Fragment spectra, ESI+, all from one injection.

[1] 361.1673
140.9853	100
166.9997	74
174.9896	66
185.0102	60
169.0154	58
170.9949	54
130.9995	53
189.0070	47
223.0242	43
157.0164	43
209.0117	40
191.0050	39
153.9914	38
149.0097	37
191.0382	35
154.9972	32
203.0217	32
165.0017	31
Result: Reads as metal adduct ion. Estimated probability 0.82. Retention 473 s.

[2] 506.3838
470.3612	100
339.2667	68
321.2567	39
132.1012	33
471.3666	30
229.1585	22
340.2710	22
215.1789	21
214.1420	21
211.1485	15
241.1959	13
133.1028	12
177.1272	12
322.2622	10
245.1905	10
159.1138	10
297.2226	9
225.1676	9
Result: Likely leucinodeoxycholic acid, CC(C)CC(NC(=O)CCC(C)C1CCC2C3CCC4CC(O)CCC4(C)C3CC(O)C12C)C(=O)O or a close isomer (C30H51NO5, [M+H]+). Likely class: Steroids and steroid derivatives. Estimated probability 0.75. Retention 371 s.
Assigned peaks: 132.1012 = C6H14NO2+; 177.1272 = C12H17O+; 211.1485 = C16H19+; 215.1789 = C16H23+; 229.1585 = C16H21O+; 245.1905 = C17H25O+; 470.3612 = C30H48NO3+ loss of 2 H2O
Candidates for C30H51NO5 [M+H]+, with the chance of each: leucinodeoxycholic acid, CC(C)CC(NC(=O)CCC(C)C1CCC2C3CCC4CC(O)CCC4(C)C3CC(O)C12C)C(=O)O, p=0.75; Ile-DCA, CCC(C)C(NC(=O)CCC(C)C1CCC2C3CCC4CC(O)CCC4(C)C3CC(O)C12C)C(=O)O, p=0.03; other, p=0.22

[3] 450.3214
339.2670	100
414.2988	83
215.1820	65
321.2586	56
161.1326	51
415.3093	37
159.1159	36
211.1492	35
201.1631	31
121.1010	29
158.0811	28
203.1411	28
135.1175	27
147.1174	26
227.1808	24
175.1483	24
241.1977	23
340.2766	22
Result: [M+H]+ of C26H43NO5, probably Glycoursodeoxycholic acid, CC(CCC(=O)NCC(=O)O)C1CCC2C3C(O)CC4CC(O)CCC4(C)C3CCC12C. Likely class: Steroids and steroid derivatives. Estimated probability 0.81. Retention 326 s.
Assigned peaks: 121.1010 = C9H13+; 135.1175 = C10H15+; 147.1174 = C11H15+; 158.0811 = C7H12NO3+ (*C(C)CCC(=O)NCC(=O)O); 159.1159 = C12H15+; 161.1326 = C12H17+; 175.1483 = C13H19+; 201.1631 = C15H21+; 339.2670 = C24H35O+ loss of C2H9NO4; 340.2766 = C24H36O+•; 414.2988 = C26H40NO3+ loss of 2 H2O
Candidates for C26H43NO5 [M+H]+, with the chance of each: Glycoursodeoxycholic acid, CC(CCC(=O)NCC(=O)O)C1CCC2C3C(O)CC4CC(O)CCC4(C)C3CCC12C, p=0.81; glycodeoxycholic acid, CC(CCC(=O)NCC(=O)O)C1CCC2C3CCC4CC(O)CCC4(C)C3CC(O)C12C, p=0.03; other, p=0.16

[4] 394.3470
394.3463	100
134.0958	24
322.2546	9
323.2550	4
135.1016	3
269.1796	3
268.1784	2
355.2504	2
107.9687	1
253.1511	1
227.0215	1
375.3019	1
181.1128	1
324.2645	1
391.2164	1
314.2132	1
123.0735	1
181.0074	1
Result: Likely formula C28H43N ([M+H]+, ion C28H44N+). This scan alone may not settle the call. Estimated probability 0.91. Retention 582 s.
Assigned peaks: 134.0958 = C9H12N+; 394.3463 = C28H44N+ precursor
Candidates for C28H43N [M+H]+, with the chance of each: DODPA, CC(C)(C)CC(C)(C)c1ccc(Nc2ccc(C(C)(C)CC(C)(C)C)cc2)cc1, p=0.30; CCC(C)CC(C)(C)c1ccc(Nc2ccc(C(C)(C)CC(C)(C)C)cc2)cc1, p=0.04; other, p=0.66

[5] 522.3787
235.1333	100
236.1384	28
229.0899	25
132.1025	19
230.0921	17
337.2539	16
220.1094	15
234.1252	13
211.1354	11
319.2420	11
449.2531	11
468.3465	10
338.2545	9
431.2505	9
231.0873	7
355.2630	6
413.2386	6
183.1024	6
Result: Best ion formula, uncertain: C30H52NO6+. Estimated probability 0.80. Retention 331 s.
Assigned peaks: 132.1025 = C6H14NO2+; 211.1354 = C15H17N+•; 220.1094 = C13H16O3+•; 234.1252 = C14H18O3+•; 235.1333 = C14H19O3+; 468.3465 = C30H46NO3+ loss of 3 H2O
Candidates, with the chance of each: COC(=O)C(NC(=O)CCC(C)C1CCC2C3C(O)CC4CC(O)CCC4(C)C3CC(O)C12C)C(C)C as [M+H]+, p=0.04; CCOC(=O)CCCNC(=O)CCC(C)C1CCC2C3C(O)CC4CC(O)CCC4(C)C3CC(O)C12C as [M+H]+, p=0.04; CC(CCC(=O)OC1CCCC(=O)C1)C1CCC2C3C(O)CC4CC(O)CCC4(C)C3CC(O)C12C as [M+NH4]+, p=0.04; CC(CCC(=O)NCCCCCC(=O)O)C1CCC2C3C(O)CC4CC(O)CCC4(C)C3CC(O)C12C as [M+H]+, p=0.03; other, p=0.85

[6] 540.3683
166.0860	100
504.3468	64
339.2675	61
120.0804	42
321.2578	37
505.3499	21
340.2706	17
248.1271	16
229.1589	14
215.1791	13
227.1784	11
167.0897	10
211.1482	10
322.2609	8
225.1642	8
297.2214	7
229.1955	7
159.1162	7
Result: [M+H]+ of C33H49NO5, probably Phe-DCA, CC(CCC(=O)NC(Cc1ccccc1)C(=O)O)C1CCC2C3CCC4CC(O)CCC4(C)C3CC(O)C12C. Likely class: Steroids and steroid derivatives. Estimated probability 0.73. Retention 375 s.
Assigned peaks: 120.0804 = C8H10N+ phenylalanine immonium; 159.1162 = C12H15+; 166.0860 = C9H12NO2+ (*NC(Cc1ccccc1)C(=O)O); 211.1482 = C16H19+; 215.1791 = C16H23+; 225.1642 = C17H21+; 227.1784 = C17H23+; 229.1589 = C16H21O+; 229.1955 = C17H25+; 248.1271 = C14H18NO3+ (*C(C)CCC(=O)NC(Cc1ccccc1)C(=O)O); 297.2214 = C21H29O+; 321.2578 = C24H33+; 339.2675 = C24H35O+; 504.3468 = C33H46NO3+ loss of 2 H2O
Candidates for C33H49NO5 [M+H]+, with the chance of each: Phe-DCA, CC(CCC(=O)NC(Cc1ccccc1)C(=O)O)C1CCC2C3CCC4CC(O)CCC4(C)C3CC(O)C12C, p=0.73; Phenylalanine conjugated chenodeoxycholic acid, CC(CCC(=O)NC(Cc1ccccc1)C(=O)O)C1CCC2C3C(O)CC4CC(O)CCC4(C)C3CCC12C, p=0.04; other, p=0.23

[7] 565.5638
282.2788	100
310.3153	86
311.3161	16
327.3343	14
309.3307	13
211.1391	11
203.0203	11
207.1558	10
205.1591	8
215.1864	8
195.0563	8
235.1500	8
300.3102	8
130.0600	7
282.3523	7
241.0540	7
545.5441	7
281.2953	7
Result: Best ion formula, uncertain: C36H73N2O2+. This scan alone may not settle the call. Retention 519 s.

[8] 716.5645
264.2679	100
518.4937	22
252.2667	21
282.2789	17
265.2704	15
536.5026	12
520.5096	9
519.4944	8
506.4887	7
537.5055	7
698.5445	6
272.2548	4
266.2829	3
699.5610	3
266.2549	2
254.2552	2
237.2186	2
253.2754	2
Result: Probably HexCer 34:1;O3, C40H77NO9, as [M+H]+. Estimated probability 0.70. Retention 570 s.
Assigned peaks: 264.2679 = C18H34N+; 282.2789 = C18H36NO+; 518.4937 = C34H64NO2+ loss of C6H14O7; 520.5096 = C34H66NO2+ loss of C6H12O7; 536.5026 = C34H66NO3+ loss of C6H12O6

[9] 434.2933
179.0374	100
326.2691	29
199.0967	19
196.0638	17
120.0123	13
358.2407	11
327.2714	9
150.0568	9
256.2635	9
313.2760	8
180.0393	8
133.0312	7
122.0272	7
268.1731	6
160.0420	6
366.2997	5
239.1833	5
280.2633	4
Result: Tentatively CCCCCCCCCCCCCCCC(=O)NC(CSCC(O)CO)C(=O)O or a related isomer (C22H43NO5S, [M+H]+). Likely class: Carboxylic acids and derivatives. Estimated probability 0.60. Retention 416 s.
Assigned peaks: 122.0272 = C3H8NO2S+; 133.0312 = C5H9O2S+; 160.0420 = C6H10NO2S+; 179.0374 = C6H11O4S+; 196.0638 = C6H14NO4S+; 199.0967 = C10H15O4+; 239.1833 = C15H27S+ loss of C7H17NO5; 256.2635 = C16H34NO+ loss of C6H10O4S; 326.2691 = C19H36NO3+ loss of C3H8O2S; 358.2407 = C19H36NO3S+ loss of C3H8O2; 366.2997 = C22H40NO3+ loss of H4O2S
Candidates for C22H43NO5S [M+H]+, with the chance of each: CCCCCCCCCCCCCCCC(=O)NC(CSCC(O)CO)C(=O)O, p=0.60; CCCCCCCCCCCCCCCC(=O)NC(CSC(CO)CO)C(=O)O, p=0.04; other, p=0.36

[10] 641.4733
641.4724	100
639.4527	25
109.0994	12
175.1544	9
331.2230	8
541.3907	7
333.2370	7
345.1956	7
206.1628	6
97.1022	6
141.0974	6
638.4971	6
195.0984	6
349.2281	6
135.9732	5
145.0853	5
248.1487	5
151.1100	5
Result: Small ions: 145.0853 C7H13O3+. Retention 570 s.

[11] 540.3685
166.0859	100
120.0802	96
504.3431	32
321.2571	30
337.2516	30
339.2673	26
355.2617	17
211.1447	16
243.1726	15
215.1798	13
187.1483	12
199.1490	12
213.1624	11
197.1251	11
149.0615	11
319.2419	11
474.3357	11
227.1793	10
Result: [M+H]+ of C33H49NO5, probably Phe-DCA, CC(CCC(=O)NC(Cc1ccccc1)C(=O)O)C1CCC2C3CCC4CC(O)CCC4(C)C3CC(O)C12C. Likely class: Steroids and steroid derivatives. Estimated probability 0.70. Retention 378 s.
Assigned peaks: 120.0802 = C8H10N+ phenylalanine immonium; 166.0859 = C9H12NO2+ (*NC(Cc1ccccc1)C(=O)O); 187.1483 = C14H19+; 215.1798 = C16H23+; 227.1793 = C17H23+; 319.2419 = C24H31+; 321.2571 = C24H33+; 337.2516 = C24H33O+; 339.2673 = C24H35O+; 355.2617 = C24H35O2+ loss of C9H15NO3; 474.3357 = C32H44NO2+ loss of CH6O3
Candidates for C33H49NO5 [M+H]+, with the chance of each: Phe-DCA, CC(CCC(=O)NC(Cc1ccccc1)C(=O)O)C1CCC2C3CCC4CC(O)CCC4(C)C3CC(O)C12C, p=0.70; Phenylalanine conjugated chenodeoxycholic acid, CC(CCC(=O)NC(Cc1ccccc1)C(=O)O)C1CCC2C3C(O)CC4CC(O)CCC4(C)C3CCC12C, p=0.04; other, p=0.26

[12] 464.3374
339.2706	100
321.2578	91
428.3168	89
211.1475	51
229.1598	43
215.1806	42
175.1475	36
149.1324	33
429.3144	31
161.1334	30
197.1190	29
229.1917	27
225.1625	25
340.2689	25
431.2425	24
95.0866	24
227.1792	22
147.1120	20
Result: The ion is C27H46NO5+. This scan alone may not settle the call. Retention 335 s.

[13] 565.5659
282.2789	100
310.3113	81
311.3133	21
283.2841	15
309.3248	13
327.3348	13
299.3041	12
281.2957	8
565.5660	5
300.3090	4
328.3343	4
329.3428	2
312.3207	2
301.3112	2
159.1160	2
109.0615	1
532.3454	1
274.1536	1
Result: Likely N-[2-(hexadecanoylamino)ethyl]octadecanamide, CCCCCCCCCCCCCCCCCC(=O)NCCNC(=O)CCCCCCCCCCCCCCC or a close isomer (C36H72N2O2, [M+H]+). Retention 534 s.

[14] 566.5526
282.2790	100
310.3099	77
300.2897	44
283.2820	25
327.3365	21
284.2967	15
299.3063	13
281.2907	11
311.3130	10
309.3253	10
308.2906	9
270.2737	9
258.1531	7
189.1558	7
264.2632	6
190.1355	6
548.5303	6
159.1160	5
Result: Best ion formula, uncertain: C36H72NO3+. This scan alone may not settle the call. Estimated probability 0.90. Retention 570 s.
Assigned peaks: 159.1160 = C12H15+; 282.2790 = C18H36NO+; 300.2897 = C18H38NO2+; 310.3099 = C20H40NO+

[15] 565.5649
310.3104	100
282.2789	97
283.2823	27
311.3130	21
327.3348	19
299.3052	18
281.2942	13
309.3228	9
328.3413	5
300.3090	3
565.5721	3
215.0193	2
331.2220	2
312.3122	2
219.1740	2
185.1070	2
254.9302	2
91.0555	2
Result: Likely N-[2-(hexadecanoylamino)ethyl]octadecanamide, CCCCCCCCCCCCCCCCCC(=O)NCCNC(=O)CCCCCCCCCCCCCCC or a close isomer (C36H72N2O2, [M+H]+). Estimated probability 0.72. Retention 533 s.
Assigned peaks: 281.2942 = C18H37N2+; 282.2789 = C18H36NO+; 299.3052 = C18H39N2O+; 310.3104 = C20H40NO+; 565.5721 = C36H73N2O2+ precursor
Candidates for C36H72N2O2 [M+H]+, with the chance of each: N-[2-(hexadecanoylamino)ethyl]octadecanamide, CCCCCCCCCCCCCCCCCC(=O)NCCNC(=O)CCCCCCCCCCCCCCC, p=0.72; other, p=0.28

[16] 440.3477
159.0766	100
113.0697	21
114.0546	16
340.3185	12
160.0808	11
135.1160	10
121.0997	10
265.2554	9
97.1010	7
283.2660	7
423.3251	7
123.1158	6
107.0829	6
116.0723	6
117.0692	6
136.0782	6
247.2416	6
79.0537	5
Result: Likely formula C24H45N3O4 ([M+H]+, ion C24H46N3O4+). Likely class: Carboxylic acids and derivatives. This scan alone may not settle the call. Estimated probability 0.78. Retention 418 s.
Assigned peaks: 79.0537 = C6H7+; 97.1010 = C7H13+; 114.0546 = C5H8NO2+; 117.0692 = C9H9+; 123.1158 = C9H15+; 135.1160 = C10H15+; 159.0766 = C6H11N2O3+; 247.2416 = C18H31+ loss of C6H15N3O4

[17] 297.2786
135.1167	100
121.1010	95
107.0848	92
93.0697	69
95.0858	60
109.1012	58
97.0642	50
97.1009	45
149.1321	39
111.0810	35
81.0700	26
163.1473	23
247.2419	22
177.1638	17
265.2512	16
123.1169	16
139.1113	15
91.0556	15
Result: Likely formula C19H36O2 ([M+H]+, ion C19H37O2+). Likely class: Fatty Acyls. Estimated probability 0.82. Retention 480 s.
Assigned peaks: 81.0700 = C6H9+; 93.0697 = C7H9+; 95.0858 = C7H11+; 97.0642 = C6H9O+; 97.1009 = C7H13+; 107.0848 = C8H11+ loss of C11H26O2; 109.1012 = C8H13+ loss of C11H24O2; 111.0810 = C7H11O+ loss of C12H26O; 121.1010 = C9H13+ loss of C10H24O2; 123.1169 = C9H15+ loss of C10H22O2; 135.1167 = C10H15+ loss of C9H22O2; 139.1113 = C9H15O+ loss of C10H22O; 149.1321 = C11H17+ loss of C8H20O2; 163.1473 = C12H19+ loss of C7H18O2; 247.2419 = C18H31+ loss of CH6O2

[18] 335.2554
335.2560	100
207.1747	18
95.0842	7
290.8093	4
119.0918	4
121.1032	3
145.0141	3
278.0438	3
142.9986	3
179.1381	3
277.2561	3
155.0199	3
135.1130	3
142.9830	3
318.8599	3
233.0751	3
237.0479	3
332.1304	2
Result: Best ion formula, uncertain: C19H36NaO3+. This ion alone may not settle the call. Retention 488 s.

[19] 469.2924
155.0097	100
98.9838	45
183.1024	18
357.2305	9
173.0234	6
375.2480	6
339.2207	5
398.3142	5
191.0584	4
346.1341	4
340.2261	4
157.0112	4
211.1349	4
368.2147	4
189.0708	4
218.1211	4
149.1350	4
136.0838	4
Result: A weak lead: LPG O-16:1, C22H45O8P, [M+H]+. Estimated probability 0.57. Retention 423 s.
Assigned peaks: 98.9838 = H4O4P+; 155.0097 = C3H8O5P+

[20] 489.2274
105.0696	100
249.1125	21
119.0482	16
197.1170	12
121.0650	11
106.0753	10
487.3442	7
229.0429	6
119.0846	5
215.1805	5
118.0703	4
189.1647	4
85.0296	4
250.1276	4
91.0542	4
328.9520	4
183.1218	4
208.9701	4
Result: Best ion formula, uncertain: C30H33O6+. This ion alone may not settle the call. Estimated probability 0.80. Retention 451 s.
Assigned peaks: 105.0696 = C8H9+; 119.0482 = C8H7O+; 119.0846 = C9H11+; 121.0650 = C8H9O+; 197.1170 = C11H17O3+; 249.1125 = C14H17O4+

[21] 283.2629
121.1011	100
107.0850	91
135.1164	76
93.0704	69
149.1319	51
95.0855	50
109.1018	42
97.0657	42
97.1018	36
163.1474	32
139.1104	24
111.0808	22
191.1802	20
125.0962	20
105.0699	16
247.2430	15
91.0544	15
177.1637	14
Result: Likely formula C18H34O2 ([M+H]+, ion C18H35O2+). Likely class: Fatty Acyls. Estimated probability 0.87. Retention 424 s.
Assigned peaks: 91.0544 = C7H7+ loss of C11H28O2; 93.0704 = C7H9+ loss of C11H26O2; 95.0855 = C7H11+ loss of C11H24O2; 97.1018 = C7H13+ loss of C11H22O2; 105.0699 = C8H9+ loss of C10H26O2; 107.0850 = C8H11+ loss of C10H24O2; 109.1018 = C8H13+ loss of C10H22O2; 111.0808 = C7H11O+ loss of C11H24O; 121.1011 = C9H13+ loss of C9H22O2; 125.0962 = C8H13O+ loss of C10H22O; 135.1164 = C10H15+ loss of C8H20O2; 149.1319 = C11H17+ loss of C7H18O2

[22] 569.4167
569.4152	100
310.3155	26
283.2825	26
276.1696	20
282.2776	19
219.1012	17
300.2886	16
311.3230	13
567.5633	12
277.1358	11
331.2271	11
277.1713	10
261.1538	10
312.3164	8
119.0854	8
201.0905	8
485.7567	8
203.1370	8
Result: Small ions: 119.0854 C9H11+. Retention 575 s.

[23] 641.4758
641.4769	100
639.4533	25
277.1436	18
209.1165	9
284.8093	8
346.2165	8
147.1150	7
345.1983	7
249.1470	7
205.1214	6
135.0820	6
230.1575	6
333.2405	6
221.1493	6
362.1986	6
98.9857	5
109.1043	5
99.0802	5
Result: Small ions: 99.0802 C6H11O+. Retention 568 s.

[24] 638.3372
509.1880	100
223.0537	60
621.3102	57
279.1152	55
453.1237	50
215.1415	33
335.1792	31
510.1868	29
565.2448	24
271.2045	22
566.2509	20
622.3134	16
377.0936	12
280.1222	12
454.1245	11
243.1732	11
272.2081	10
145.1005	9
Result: The ion is C33H54NO7P2+. Retention 545 s.

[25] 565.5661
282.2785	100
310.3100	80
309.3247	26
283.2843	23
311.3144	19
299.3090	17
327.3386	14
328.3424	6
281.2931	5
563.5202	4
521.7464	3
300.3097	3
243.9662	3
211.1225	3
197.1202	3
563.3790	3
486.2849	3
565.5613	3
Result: Likely N-[2-(hexadecanoylamino)ethyl]octadecanamide, CCCCCCCCCCCCCCCCCC(=O)NCCNC(=O)CCCCCCCCCCCCCCC or a close isomer (C36H72N2O2, [M+H]+). Likely class: Fatty Acyls. This scan alone may not settle the call. Estimated probability 0.73. Retention 526 s.
Assigned peaks: 282.2785 = C18H36NO+; 310.3100 = C20H40NO+; 565.5613 = C36H73N2O2+ precursor
Candidates for C36H72N2O2 [M+H]+, with the chance of each: N-[2-(hexadecanoylamino)ethyl]octadecanamide, CCCCCCCCCCCCCCCCCC(=O)NCCNC(=O)CCCCCCCCCCCCCCC, p=0.73; other, p=0.27

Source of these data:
Species: Mus musculus
Acquired on: impact
Health: healthy
Method: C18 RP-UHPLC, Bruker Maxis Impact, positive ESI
Material: caecum tissue
Extract: methanol-water (1:1)
Data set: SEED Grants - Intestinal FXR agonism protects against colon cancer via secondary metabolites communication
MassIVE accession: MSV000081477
